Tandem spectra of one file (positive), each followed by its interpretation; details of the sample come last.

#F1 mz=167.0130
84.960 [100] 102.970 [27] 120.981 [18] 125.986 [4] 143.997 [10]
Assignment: Likely inorganic or metal-containing ion. Retention time: 9.0 min.

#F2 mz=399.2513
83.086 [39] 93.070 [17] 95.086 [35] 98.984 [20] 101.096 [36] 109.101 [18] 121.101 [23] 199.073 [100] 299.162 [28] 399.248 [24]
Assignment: [M+H]+ of C18H39O7P; a weak lead is Tri(butoxyethyl)phosphate, CCCCOCCOP(=O)(OCCOCCCC)OCCOCCCC or something close to it. Retention time: 11.1 min.
Fragment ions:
- m/z 399.248 C18H40O7P+ (precursor)
- m/z 299.162 C12H28O6P+
- m/z 199.073 C6H16O5P+
- m/z 121.101 C9H13+
- m/z 109.101 C8H13+
- m/z 101.096 C6H13O+
- m/z 98.984 H4O4P+
- m/z 95.086 C7H11+
- m/z 93.070 C7H9+
- m/z 83.086 C6H11+
Possible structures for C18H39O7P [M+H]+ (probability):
- Tri(butoxyethyl)phosphate, CCCCOCCOP(=O)(OCCOCCCC)OCCOCCCC 0.12
- other 0.88

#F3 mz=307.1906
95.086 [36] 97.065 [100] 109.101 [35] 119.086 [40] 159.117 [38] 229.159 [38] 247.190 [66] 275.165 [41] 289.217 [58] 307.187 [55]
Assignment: Losses from the precursor: CH4O to 275.165. Fragments with one fitting formula: 159.117 C12H15+, 119.086 C9H11+, 109.101 C8H13+, 97.065 C6H9O+, 95.086 C7H11+. Formula: undetermined. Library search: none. Retention time: 10.2 min.

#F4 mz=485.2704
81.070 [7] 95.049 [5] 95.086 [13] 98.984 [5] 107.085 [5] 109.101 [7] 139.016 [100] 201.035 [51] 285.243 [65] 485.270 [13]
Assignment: Fragments with one fitting formula: 109.101 C8H13+, 95.086 C7H11+, 81.070 C6H9+. Formula: undetermined. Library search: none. Retention time: 9.6 min.

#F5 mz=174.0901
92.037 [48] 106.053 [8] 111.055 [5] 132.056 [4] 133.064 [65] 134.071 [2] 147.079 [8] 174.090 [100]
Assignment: Losses from the precursor: HCN to 147.079. Fragments with one fitting formula: 132.056 C7H6N3+. Formula: undetermined. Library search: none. Retention time: 11.1 min.

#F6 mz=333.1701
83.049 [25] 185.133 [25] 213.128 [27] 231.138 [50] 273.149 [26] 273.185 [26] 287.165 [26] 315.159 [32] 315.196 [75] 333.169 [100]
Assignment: Composition C19H25O5+; not identified further. Retention time: 8.7 min.
Fragment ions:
- m/z 333.169 C19H25O5+ (precursor)
- m/z 315.159 C19H23O4+ (H2O lost)
- m/z 287.165 C18H23O3+ (CH2O2 lost)
- m/z 273.149 C17H21O3+ (C2H4O2 lost)
- m/z 231.138 C15H19O2+
- m/z 213.128 C15H17O+
- m/z 185.133 C14H17+
- m/z 83.049 C5H7O+

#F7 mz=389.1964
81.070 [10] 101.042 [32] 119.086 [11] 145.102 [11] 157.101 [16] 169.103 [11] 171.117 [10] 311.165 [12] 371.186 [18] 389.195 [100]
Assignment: Composition C22H29O6+; not identified further. Retention time: 8.7 min.
Fragment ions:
- m/z 389.195 C22H29O6+ (precursor)
- m/z 371.186 C22H27O5+ (H2O lost)
- m/z 311.165 C20H23O3+ (C2H6O3 lost)
- m/z 171.117 C13H15+
- m/z 157.101 C12H13+
- m/z 145.102 C11H13+
- m/z 119.086 C9H11+
- m/z 81.070 C6H9+

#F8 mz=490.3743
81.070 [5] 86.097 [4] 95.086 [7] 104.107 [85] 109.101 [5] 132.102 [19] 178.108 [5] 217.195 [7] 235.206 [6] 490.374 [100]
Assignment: Likely LDGCC 16:0, CCCCCCCCCCCCCCCC(=O)OCC(O)COC(OCC[N+](C)(C)C)C(=O)[O-] or a close isomer (C26H51NO7, [M+H]+). Retention time: 10.3 min.
Fragment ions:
- m/z 490.374 C26H52NO7+ (precursor)
- m/z 235.206 C16H27O+
- m/z 217.195 C16H25+
- m/z 178.108 C7H16NO4+
- m/z 132.102 C6H14NO2+
- m/z 109.101 C8H13+
- m/z 104.107 C5H14NO+
- m/z 95.086 C7H11+
- m/z 86.097 C5H12N+
- m/z 81.070 C6H9+
Possible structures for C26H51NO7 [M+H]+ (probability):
- LDGCC 16:0, CCCCCCCCCCCCCCCC(=O)OCC(O)COC(OCC[N+](C)(C)C)C(=O)[O-] 0.76
- other 0.24

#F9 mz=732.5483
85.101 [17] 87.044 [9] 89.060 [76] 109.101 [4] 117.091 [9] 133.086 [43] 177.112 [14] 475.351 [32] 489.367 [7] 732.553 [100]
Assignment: Fragments with one fitting formula: 133.086 C6H13O3+, 117.091 C6H13O2+, 109.101 C8H13+, 89.060 C4H9O2+, 87.044 C4H7O2+, 85.101 C6H13+. Commonly read as 133.086 (polyethylene glycol unit), 89.060 (polyethylene glycol unit), though other structures fit. Formula: undetermined. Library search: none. Retention time: 10.8 min.

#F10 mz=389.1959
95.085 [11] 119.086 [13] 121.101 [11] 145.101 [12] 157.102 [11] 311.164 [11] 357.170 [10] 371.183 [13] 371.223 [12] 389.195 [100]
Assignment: Composition C22H29O6+; not identified further. Retention time: 9.5 min.
Fragment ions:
- m/z 389.195 C22H29O6+ (precursor)
- m/z 357.170 C21H25O5+ (CH4O lost)
- m/z 311.164 C20H23O3+ (C2H6O3 lost)
- m/z 157.102 C12H13+
- m/z 145.101 C11H13+
- m/z 121.101 C9H13+
- m/z 119.086 C9H11+
- m/z 95.085 C7H11+

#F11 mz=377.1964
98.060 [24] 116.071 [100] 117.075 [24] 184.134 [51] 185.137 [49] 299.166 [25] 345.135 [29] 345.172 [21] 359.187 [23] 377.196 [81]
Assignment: Ion formula probably C21H29O6+. Retention time: 9.4 min.

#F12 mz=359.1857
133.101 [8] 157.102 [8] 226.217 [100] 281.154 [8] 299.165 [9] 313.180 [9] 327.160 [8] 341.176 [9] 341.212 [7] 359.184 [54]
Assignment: Ion formula probably C21H27O5+. Some main peaks are unassigned, so the spectrum may be mixed. Retention time: 9.0 min.

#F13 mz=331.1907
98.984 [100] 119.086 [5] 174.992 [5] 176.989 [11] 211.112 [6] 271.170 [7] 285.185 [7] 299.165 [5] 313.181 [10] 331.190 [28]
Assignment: Composition C20H27O4+; not identified further. Some main peaks are unassigned, so the spectrum may be mixed. Retention time: 9.4 min.

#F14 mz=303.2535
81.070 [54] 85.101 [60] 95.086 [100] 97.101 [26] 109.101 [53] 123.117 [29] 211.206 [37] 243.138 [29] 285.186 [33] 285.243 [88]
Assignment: Tentatively the lipid MG 14:0 (C17H34O4, [M+H]+). Retention time: 9.7 min.
Fragment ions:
- m/z 285.243 C17H33O3+ (H2O lost)
- m/z 211.206 C14H27O+ (C3H8O3 lost)
- m/z 123.117 C9H15+
- m/z 109.101 C8H13+
- m/z 97.101 C7H13+
- m/z 95.086 C7H11+
- m/z 85.101 C6H13+
- m/z 81.070 C6H9+

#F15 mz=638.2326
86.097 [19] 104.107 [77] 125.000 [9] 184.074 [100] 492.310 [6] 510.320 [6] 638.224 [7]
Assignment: Fragments with one fitting formula: 104.107 C5H14NO+, 86.097 C5H12N+. Commonly read as 104.107 (choline), though other structures fit. Formula: undetermined. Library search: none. Retention time: 9.2 min.

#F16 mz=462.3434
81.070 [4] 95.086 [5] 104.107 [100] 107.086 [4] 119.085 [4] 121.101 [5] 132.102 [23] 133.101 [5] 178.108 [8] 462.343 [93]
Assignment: [M+H]+ of C24H47NO7; a weak lead is LDGCC 14:0, CCCCCCCCCCCCCC(=O)OCC(O)COC(OCC[N+](C)(C)C)C(=O)[O-] or something close to it. Retention time: 9.8 min.
Fragment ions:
- m/z 462.343 C24H48NO7+ (precursor)
- m/z 178.108 C7H16NO4+
- m/z 133.101 C10H13+
- m/z 132.102 C6H14NO2+
- m/z 121.101 C9H13+
- m/z 119.085 C9H11+
- m/z 107.086 C8H11+
- m/z 104.107 C5H14NO+
- m/z 95.086 C7H11+
- m/z 81.070 C6H9+
Possible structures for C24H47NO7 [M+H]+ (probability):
- LDGCC 14:0, CCCCCCCCCCCCCC(=O)OCC(O)COC(OCC[N+](C)(C)C)C(=O)[O-] 0.43
- other 0.57

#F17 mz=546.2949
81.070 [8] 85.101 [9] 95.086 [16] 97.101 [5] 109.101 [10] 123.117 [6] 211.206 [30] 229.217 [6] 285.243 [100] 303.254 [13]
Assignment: Tentatively the lipid SQMG 14:0 (C23H44O11S, [M+NH4]+). Retention time: 9.8 min.
Fragment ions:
- m/z 303.254 C17H35O4+
- m/z 285.243 C17H33O3+
- m/z 229.217 C14H29O2+
- m/z 211.206 C14H27O+
- m/z 123.117 C9H15+
- m/z 109.101 C8H13+
- m/z 97.101 C7H13+
- m/z 95.086 C7H11+
- m/z 85.101 C6H13+
- m/z 81.070 C6H9+

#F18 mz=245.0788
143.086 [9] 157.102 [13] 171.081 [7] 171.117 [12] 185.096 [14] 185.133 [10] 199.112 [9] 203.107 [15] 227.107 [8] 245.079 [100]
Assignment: Ion formula probably C12H14NaO4+. Retention time: 9.0 min.

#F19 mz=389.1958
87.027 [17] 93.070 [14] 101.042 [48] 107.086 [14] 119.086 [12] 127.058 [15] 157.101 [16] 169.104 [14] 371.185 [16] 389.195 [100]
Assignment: Composition C22H29O6+; not identified further. Retention time: 8.6 min.
Fragment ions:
- m/z 389.195 C22H29O6+ (precursor)
- m/z 371.185 C22H27O5+ (H2O lost)
- m/z 157.101 C12H13+
- m/z 119.086 C9H11+
- m/z 107.086 C8H11+
- m/z 93.070 C7H9+

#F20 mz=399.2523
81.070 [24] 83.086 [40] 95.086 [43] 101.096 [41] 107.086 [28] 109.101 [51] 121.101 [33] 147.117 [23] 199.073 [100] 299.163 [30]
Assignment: Likely Tri(butoxyethyl)phosphate, CCCCOCCOP(=O)(OCCOCCCC)OCCOCCCC or a close isomer (C18H39O7P, [M+H]+). Retention time: 10.9 min.
Fragment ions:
- m/z 299.163 C12H28O6P+
- m/z 199.073 C6H16O5P+
- m/z 147.117 C11H15+
- m/z 121.101 C9H13+
- m/z 109.101 C8H13+
- m/z 107.086 C8H11+
- m/z 101.096 C6H13O+
- m/z 95.086 C7H11+
- m/z 83.086 C6H11+
- m/z 81.070 C6H9+
Possible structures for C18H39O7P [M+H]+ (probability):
- Tri(butoxyethyl)phosphate, CCCCOCCOP(=O)(OCCOCCCC)OCCOCCCC 0.28
- other 0.72

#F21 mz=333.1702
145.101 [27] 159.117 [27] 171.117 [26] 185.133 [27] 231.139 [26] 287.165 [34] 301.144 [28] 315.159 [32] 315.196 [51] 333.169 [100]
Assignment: Composition C19H25O5+; not identified further. Retention time: 8.8 min.
Fragment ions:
- m/z 333.169 C19H25O5+ (precursor)
- m/z 315.159 C19H23O4+ (H2O lost)
- m/z 301.144 C18H21O4+ (CH4O lost)
- m/z 287.165 C18H23O3+ (CH2O2 lost)
- m/z 231.139 C15H19O2+
- m/z 185.133 C14H17+
- m/z 171.117 C13H15+
- m/z 159.117 C12H15+
- m/z 145.101 C11H13+

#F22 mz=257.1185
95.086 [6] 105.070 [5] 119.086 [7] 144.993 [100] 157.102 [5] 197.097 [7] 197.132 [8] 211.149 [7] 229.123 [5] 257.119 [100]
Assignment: Ion formula probably C16H17O3+. Possibly formed in the source. Retention time: 8.8 min.

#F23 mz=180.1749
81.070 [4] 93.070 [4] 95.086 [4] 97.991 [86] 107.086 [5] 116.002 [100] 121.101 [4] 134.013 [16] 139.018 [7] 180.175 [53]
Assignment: Composition C12H22N+; not identified further. A better scan would help confirm this. Some main peaks are unassigned, so the spectrum may be mixed. Retention time: 9.2 min.

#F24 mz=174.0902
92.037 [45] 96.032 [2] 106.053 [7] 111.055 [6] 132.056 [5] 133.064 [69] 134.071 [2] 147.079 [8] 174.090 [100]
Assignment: Losses from the precursor: HCN to 147.079. Fragments with one fitting formula: 132.056 C7H6N3+. Formula: undetermined. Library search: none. Retention time: 11.0 min.

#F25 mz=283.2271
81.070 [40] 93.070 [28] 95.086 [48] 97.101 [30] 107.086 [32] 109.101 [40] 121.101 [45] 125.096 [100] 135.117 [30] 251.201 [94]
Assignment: Tentatively the lipid FA 16:2;O methyl ester (C17H30O3, [M+H]+). Retention time: 10.8 min.
Fragment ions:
- m/z 251.201 C16H27O2+ (CH4O lost)
- m/z 135.117 C10H15+
- m/z 125.096 C8H13O+
- m/z 121.101 C9H13+
- m/z 109.101 C8H13+
- m/z 107.086 C8H11+
- m/z 97.101 C7H13+
- m/z 95.086 C7H11+
- m/z 93.070 C7H9+
- m/z 81.070 C6H9+

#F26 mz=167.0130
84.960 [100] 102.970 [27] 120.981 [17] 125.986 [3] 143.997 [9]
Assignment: Likely inorganic or metal-containing ion. Retention time: 8.8 min.

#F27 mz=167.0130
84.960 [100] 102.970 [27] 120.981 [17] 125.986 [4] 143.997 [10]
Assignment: Likely inorganic or metal-containing ion. Retention time: 8.9 min.

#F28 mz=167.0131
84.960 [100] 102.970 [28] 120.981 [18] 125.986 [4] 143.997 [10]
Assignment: Likely inorganic or metal-containing ion. Retention time: 8.7 min.

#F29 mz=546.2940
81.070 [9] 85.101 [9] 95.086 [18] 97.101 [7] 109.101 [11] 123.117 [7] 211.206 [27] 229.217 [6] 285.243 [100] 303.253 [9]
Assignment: Tentatively the lipid SQMG 14:0 (C23H44O11S, [M+NH4]+). Retention time: 9.6 min.
Fragment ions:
- m/z 303.253 C17H35O4+
- m/z 285.243 C17H33O3+
- m/z 229.217 C14H29O2+
- m/z 211.206 C14H27O+
- m/z 123.117 C9H15+
- m/z 109.101 C8H13+
- m/z 97.101 C7H13+
- m/z 95.086 C7H11+
- m/z 85.101 C6H13+
- m/z 81.070 C6H9+

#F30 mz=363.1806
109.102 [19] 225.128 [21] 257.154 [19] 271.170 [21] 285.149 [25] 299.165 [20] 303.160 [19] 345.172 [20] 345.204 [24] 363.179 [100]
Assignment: C20H27O6+; most likely C20H26O6 as [M+H]+. No structure assigned. Retention time: 8.9 min.
Fragment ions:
- m/z 363.179 C20H27O6+ (precursor)
- m/z 303.160 C18H23O4+ (C2H4O2 lost)
- m/z 299.165 C19H23O3+ (CH2O2 + H2O lost)
- m/z 285.149 C18H21O3+ (C2H6O3 lost)
- m/z 271.170 C18H23O2+ (C2H4O4 lost)
- m/z 257.154 C17H21O2+
- m/z 225.128 C16H17O+
- m/z 109.102 C8H13+

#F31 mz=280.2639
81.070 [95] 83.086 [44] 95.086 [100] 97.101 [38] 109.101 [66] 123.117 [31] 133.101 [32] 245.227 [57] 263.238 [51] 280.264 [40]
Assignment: Probably FA 18:2 amide, C18H33NO, as [M+H]+. Retention time: 10.9 min.
Fragment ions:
- m/z 280.264 C18H34NO+ (precursor)
- m/z 263.238 C18H31O+ (NH3 lost)
- m/z 245.227 C18H29+ (H2O + NH3 lost)
- m/z 133.101 C10H13+
- m/z 123.117 C9H15+
- m/z 109.101 C8H13+
- m/z 97.101 C7H13+
- m/z 95.086 C7H11+
- m/z 83.086 C6H11+
- m/z 81.070 C6H9+

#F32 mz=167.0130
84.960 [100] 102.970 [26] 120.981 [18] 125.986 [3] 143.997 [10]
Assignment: Likely inorganic or metal-containing ion. Retention time: 8.6 min.

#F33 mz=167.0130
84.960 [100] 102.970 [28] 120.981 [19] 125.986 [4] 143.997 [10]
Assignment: Likely inorganic or metal-containing ion. Retention time: 9.2 min.

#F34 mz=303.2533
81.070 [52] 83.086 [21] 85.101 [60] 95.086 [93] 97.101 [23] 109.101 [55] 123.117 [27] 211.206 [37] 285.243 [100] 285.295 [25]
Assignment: Tentatively the lipid MG 14:0 (C17H34O4, [M+H]+). Retention time: 10.0 min.
Fragment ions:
- m/z 285.243 C17H33O3+ (H2O lost)
- m/z 211.206 C14H27O+ (C3H8O3 lost)
- m/z 123.117 C9H15+
- m/z 109.101 C8H13+
- m/z 97.101 C7H13+
- m/z 95.086 C7H11+
- m/z 85.101 C6H13+
- m/z 83.086 C6H11+
- m/z 81.070 C6H9+

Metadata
Source given for the study: environmental samples
MS platform: Q Exactive
Preparation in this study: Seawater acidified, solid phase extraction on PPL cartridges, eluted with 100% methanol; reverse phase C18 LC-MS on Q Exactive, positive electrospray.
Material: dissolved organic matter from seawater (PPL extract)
Extract: solid phase extraction (PPL), methanol
Method: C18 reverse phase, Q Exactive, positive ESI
Title: Lab ETNP 2017 and 2018
Repository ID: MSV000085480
